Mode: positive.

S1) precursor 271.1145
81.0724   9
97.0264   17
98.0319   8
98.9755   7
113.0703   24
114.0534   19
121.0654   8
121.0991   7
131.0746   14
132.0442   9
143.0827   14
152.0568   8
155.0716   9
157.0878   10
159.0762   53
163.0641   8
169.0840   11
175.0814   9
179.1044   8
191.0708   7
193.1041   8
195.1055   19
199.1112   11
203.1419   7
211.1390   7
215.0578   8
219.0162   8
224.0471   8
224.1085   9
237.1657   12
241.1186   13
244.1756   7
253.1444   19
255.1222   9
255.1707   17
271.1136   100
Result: Low-mass fragments fit 113.0703 C5H9N2O+. Formula: undetermined. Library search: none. tR 2.4 min.
